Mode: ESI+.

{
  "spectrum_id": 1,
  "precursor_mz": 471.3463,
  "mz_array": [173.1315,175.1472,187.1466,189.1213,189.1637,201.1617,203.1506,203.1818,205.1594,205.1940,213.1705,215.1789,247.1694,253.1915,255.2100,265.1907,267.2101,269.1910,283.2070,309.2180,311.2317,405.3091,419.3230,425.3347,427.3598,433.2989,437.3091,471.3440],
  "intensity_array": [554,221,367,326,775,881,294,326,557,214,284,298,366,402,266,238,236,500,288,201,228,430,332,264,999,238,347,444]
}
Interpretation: Composition C30H47O4+; not identified further. RT = 6.4 min

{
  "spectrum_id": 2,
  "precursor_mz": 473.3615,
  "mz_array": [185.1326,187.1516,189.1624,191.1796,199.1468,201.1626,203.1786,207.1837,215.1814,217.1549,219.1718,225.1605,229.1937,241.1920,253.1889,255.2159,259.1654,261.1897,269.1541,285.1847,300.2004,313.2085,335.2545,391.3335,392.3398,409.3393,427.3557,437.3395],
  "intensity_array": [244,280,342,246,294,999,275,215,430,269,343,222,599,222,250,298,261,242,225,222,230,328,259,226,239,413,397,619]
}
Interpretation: Composition C30H49O4+; not identified further. RT = 6.4 min

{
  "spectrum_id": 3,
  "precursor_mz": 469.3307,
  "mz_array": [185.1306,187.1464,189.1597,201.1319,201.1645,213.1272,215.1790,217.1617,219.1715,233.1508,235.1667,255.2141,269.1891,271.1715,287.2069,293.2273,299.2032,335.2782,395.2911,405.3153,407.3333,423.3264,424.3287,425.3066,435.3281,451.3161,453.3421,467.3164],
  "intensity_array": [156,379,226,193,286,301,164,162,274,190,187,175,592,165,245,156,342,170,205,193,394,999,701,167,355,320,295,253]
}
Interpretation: Composition C30H45O4+; not identified further. RT = 6.5 min

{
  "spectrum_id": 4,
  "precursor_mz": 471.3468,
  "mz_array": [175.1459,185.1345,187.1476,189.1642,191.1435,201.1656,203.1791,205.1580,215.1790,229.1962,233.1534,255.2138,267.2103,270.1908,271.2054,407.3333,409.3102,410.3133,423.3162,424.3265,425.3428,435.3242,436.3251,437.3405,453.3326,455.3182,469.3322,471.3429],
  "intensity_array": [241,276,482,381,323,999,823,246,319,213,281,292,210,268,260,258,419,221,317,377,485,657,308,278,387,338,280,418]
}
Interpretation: Composition C30H47O4+; not identified further. RT = 6.5 min

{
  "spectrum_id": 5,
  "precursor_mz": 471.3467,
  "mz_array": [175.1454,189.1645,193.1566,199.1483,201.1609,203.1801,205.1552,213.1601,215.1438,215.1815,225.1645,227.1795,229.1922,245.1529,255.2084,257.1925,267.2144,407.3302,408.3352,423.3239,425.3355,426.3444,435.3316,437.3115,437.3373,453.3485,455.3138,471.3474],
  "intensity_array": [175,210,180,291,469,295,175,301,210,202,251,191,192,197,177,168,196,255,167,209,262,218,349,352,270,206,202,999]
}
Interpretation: Composition C30H47O4+; not identified further. RT = 6.5 min

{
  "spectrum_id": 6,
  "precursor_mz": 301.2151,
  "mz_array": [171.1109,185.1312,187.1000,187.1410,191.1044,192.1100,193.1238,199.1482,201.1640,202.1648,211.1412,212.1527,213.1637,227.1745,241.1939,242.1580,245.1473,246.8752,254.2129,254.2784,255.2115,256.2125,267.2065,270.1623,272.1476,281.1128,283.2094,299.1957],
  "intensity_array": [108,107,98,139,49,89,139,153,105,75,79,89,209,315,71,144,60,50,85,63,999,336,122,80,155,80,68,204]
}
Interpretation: C20H29O2+; most likely C20H28O2 as [M+H]+. No structure assigned. RT = 6.5 min

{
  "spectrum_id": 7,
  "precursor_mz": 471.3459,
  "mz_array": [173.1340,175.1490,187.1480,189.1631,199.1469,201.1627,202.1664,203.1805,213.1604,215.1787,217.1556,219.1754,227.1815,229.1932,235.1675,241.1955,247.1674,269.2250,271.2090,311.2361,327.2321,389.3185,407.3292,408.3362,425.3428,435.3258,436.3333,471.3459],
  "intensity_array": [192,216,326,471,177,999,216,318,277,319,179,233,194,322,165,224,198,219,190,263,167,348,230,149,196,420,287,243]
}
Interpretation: C30H47O4+; most likely C30H46O4 as [M+H]+. No structure assigned. RT = 6.6 min.
Assigned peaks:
  471.3459: C30H47O4+ (precursor)
  436.3333: C30H44O2+•
  435.3258: C30H43O2+
  425.3428: C29H45O2+
  407.3292: C29H43O+
  389.3185: C29H41+
  327.2321: C22H31O2+
  311.2361: C22H31O+
  269.2250: C20H29+
  241.1955: C18H25+
  215.1787: C16H23+
  201.1627: C15H21+
  189.1631: C14H21+
  187.1480: C14H19+

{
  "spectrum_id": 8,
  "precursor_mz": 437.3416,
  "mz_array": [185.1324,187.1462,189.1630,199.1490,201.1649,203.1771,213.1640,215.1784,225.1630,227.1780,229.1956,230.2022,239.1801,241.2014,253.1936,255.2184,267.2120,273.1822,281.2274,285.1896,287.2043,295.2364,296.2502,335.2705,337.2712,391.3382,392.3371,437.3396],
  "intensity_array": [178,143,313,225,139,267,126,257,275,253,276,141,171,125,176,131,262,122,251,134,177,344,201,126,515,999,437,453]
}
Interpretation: Composition C30H45O2+; not identified further. A better scan would help confirm this. RT = 6.6 min

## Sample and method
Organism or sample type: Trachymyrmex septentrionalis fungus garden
Instrument: maXis
Extract: dichloromethane/methanol
Method: C18 reversed phase, ESI, maXis Q-TOF
Material: fungus garden
Study: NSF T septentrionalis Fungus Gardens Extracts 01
